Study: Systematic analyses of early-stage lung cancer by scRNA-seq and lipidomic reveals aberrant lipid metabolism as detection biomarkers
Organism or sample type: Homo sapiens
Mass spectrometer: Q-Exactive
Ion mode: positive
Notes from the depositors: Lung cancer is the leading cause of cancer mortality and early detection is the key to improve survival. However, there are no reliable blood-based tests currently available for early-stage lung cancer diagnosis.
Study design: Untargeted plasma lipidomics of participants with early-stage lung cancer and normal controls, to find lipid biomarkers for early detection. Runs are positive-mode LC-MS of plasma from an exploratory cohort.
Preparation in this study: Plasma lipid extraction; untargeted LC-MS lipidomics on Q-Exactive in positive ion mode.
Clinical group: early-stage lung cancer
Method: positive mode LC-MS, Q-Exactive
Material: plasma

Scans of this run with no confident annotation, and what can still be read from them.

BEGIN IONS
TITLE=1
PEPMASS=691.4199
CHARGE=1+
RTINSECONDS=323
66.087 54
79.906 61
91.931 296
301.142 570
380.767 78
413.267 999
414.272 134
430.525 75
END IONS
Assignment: Tentative composition C40H60NaO8+. A better scan would help confirm this. Estimated probability 0.69.
Structure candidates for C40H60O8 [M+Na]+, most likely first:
  0.11 CCC(C)C(=O)c1c(O)c(CC=C(C)C)c(O)c(C(CCCCC(C)C)c2c(O)c(CC=C(C)C)c(O)c(C(O)C(C)CC)c2O)c1O (in silico)
  0.89 none of these

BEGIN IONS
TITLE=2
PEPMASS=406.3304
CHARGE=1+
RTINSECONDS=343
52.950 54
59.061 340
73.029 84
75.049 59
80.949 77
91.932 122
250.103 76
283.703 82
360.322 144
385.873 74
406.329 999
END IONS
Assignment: Tentative composition C23H45NNaO3+. Another ion of the same compound would help confirm this.

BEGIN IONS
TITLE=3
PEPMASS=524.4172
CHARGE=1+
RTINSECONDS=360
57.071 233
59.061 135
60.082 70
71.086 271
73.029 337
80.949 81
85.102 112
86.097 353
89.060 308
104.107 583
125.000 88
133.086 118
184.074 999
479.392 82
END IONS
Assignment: Small ions: 104.107 C5H14NO+, 89.060 C4H9O2+, 86.097 C5H12N+, 73.029 C3H5O2+, 71.086 C5H11+. Possible markers: 104.107 (choline), 89.060 (polyethylene glycol unit).

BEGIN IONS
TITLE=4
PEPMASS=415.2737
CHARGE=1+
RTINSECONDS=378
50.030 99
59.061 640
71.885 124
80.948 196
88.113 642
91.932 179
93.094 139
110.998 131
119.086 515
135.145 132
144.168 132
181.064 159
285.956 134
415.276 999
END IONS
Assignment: Small ions: 119.086 C9H11+, 88.113 C5H14N+, 59.061 C2H7N2+. Tentative formulas, best first: C28H35N2O+ (45% of fragment height).

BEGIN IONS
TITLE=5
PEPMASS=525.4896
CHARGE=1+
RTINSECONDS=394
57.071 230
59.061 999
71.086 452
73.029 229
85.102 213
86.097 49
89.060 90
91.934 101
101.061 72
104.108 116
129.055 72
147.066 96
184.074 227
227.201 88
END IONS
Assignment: Small ions: 85.102 C6H13+, 73.029 C3H5O2+, 71.086 C5H11+, 59.061 C2H7N2+, 57.071 C4H9+.

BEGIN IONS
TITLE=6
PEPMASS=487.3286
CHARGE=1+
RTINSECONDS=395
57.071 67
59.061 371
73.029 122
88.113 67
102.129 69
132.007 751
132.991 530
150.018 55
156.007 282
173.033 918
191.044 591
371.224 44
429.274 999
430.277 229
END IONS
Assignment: Small ions: 102.129 C6H16N+, 88.113 C5H14N+, 73.029 C3H5O2+, 59.061 C2H7N2+, 57.071 C4H9+.

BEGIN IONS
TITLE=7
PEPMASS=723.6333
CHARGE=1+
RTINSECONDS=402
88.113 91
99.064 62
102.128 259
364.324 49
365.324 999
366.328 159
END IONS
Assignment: Small ions: 102.128 C6H16N+, 88.113 C5H14N+.

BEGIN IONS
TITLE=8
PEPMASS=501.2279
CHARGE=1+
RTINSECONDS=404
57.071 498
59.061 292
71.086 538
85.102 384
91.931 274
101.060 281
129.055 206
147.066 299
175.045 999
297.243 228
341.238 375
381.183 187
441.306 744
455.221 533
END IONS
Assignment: Small ions: 85.102 C6H13+, 71.086 C5H11+, 59.061 C2H7N2+, 57.071 C4H9+.

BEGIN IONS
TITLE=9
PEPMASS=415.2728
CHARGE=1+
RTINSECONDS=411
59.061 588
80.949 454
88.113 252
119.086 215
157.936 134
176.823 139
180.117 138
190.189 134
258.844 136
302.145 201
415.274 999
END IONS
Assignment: Small ions: 119.086 C9H11+, 88.113 C5H14N+, 59.061 C2H7N2+.

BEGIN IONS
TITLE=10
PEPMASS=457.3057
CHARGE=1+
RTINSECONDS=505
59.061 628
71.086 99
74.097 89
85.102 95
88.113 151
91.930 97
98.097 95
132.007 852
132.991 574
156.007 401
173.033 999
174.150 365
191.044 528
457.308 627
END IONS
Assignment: Small ions: 98.097 C6H12N+, 88.113 C5H14N+, 85.102 C6H13+, 71.086 C5H11+, 59.061 C2H7N2+.

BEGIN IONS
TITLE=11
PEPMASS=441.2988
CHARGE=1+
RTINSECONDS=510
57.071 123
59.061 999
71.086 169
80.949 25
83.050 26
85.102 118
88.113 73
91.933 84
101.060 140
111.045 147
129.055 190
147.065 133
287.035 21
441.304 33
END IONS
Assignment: Composition C26H42NaO4+; not identified further. Likely class: Benzene and substituted derivatives. Another ion of the same compound would help confirm this. Estimated probability 0.94.

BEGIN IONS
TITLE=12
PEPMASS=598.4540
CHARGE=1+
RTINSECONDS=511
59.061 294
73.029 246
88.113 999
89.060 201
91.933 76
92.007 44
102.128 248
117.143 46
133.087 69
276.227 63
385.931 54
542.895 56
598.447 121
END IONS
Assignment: Small ions: 102.128 C6H16N+, 89.060 C4H9O2+, 88.113 C5H14N+, 73.029 C3H5O2+, 59.061 C2H7N2+. Possible markers: 89.060 (polyethylene glycol unit).

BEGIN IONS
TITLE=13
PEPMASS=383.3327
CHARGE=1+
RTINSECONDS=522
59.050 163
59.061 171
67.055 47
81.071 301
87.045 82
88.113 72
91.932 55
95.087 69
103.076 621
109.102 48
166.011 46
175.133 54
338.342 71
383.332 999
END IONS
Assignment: Small ions: 88.113 C5H14N+, 87.045 C4H7O2+, 81.071 C6H9+, 59.061 C2H7N2+, 59.050 C3H7O+.

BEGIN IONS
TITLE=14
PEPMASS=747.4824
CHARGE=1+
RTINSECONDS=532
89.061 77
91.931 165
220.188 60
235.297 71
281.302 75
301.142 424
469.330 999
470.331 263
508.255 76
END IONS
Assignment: Ion C44H68NaO8+, likely [M+Na]+ of C44H68O8; structure open. Estimated probability 0.71.

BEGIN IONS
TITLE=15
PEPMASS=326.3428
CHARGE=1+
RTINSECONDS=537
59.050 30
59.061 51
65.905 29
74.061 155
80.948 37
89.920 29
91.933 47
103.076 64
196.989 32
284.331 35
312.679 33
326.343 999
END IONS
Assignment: Composition C21H44NO+; not identified further. A better scan would help confirm this.

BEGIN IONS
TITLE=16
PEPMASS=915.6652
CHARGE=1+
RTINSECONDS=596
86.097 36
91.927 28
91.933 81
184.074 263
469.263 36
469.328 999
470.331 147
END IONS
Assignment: Tentative composition C56H92NaO8+. Estimated probability 0.56.

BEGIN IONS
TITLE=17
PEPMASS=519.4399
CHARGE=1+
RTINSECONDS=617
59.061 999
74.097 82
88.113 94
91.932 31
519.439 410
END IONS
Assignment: Composition C31H60NaO4+; not identified further. Another ion of the same compound would help confirm this. Some main peaks are unassigned, so the spectrum may be mixed.

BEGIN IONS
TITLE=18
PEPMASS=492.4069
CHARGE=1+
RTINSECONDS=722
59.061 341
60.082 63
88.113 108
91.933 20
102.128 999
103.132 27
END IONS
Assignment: Tentative composition C30H54NO4+. Estimated probability 0.65.

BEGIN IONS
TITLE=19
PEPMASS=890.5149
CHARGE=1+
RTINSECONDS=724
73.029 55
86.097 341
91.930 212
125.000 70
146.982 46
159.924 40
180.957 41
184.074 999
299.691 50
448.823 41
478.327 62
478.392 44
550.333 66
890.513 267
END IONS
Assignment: Small ions: 86.097 C5H12N+, 73.029 C3H5O2+.

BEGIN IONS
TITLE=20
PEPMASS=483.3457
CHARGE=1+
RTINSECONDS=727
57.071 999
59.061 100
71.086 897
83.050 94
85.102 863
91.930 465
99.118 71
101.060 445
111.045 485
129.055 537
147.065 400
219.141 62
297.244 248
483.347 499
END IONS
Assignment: [M+Na]+ of C29H48O4; a weak lead is 2-O-(8-methylnonyl) 1-O-undecyl benzene-1,2-dicarboxylate, CCCCCCCCCCCOC(=O)c1ccccc1C(=O)OCCCCCCCC(C)C or something close to it. Another ion of the same compound would help confirm this. Estimated probability 0.50.

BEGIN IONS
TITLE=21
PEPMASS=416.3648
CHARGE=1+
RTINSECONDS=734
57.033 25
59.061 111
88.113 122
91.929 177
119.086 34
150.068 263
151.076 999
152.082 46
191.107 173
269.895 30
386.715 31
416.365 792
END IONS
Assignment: Small ions: 88.113 C5H14N+, 59.061 C2H7N2+. Tentative formulas, best first: C26H46N3O+ (80% of fragment height). Top candidate: [M+H]+ of C26H45N3O.

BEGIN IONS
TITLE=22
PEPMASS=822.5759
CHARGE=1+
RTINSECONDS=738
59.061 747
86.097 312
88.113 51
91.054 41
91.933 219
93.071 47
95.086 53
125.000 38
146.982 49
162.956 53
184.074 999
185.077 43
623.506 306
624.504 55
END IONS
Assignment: Small ions: 95.086 C7H11+, 88.113 C5H14N+, 86.097 C5H12N+, 59.061 C2H7N2+.

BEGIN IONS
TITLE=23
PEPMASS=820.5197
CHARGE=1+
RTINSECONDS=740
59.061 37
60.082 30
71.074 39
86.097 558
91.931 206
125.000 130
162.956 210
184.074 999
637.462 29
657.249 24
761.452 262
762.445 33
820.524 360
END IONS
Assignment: Mass differences fit C3H9N to 761.452. Small ions: 86.097 C5H12N+.

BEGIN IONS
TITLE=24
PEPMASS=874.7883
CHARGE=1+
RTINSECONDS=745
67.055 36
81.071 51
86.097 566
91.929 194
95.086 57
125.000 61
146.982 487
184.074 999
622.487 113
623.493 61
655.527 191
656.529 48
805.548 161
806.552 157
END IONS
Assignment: Small ions: 95.086 C7H11+, 86.097 C5H12N+, 81.071 C6H9+.

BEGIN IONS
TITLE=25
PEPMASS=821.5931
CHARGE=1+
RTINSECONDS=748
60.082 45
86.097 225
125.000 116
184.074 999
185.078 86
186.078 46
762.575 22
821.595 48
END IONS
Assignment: Tentative composition C47H83NO8P+.

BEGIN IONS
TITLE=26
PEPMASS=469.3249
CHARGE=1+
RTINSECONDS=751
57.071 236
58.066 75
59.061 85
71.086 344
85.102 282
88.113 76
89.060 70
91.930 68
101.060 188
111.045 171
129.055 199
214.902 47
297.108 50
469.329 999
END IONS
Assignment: Small ions: 88.113 C5H14N+, 85.102 C6H13+, 71.086 C5H11+, 59.061 C2H7N2+, 57.071 C4H9+.

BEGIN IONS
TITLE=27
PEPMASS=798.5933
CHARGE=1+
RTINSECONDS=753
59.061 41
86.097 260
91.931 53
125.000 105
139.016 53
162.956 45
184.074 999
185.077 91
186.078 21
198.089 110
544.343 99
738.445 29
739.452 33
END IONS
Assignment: Tentative composition C45H83NO8P+.

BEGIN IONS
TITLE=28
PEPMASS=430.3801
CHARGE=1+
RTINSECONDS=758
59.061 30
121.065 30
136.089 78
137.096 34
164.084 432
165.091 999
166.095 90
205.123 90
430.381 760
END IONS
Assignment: Tentative formulas, best first: C27H48N3O+ (88% of fragment height). Top candidate: [M+H]+ of C27H47N3O.

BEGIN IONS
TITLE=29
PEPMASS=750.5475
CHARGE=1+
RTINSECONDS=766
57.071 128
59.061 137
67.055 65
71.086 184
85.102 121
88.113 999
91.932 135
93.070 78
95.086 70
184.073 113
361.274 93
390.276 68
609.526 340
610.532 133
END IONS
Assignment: Tentative composition C43H77NO7P+. A better scan would help confirm this. Estimated probability 0.71.
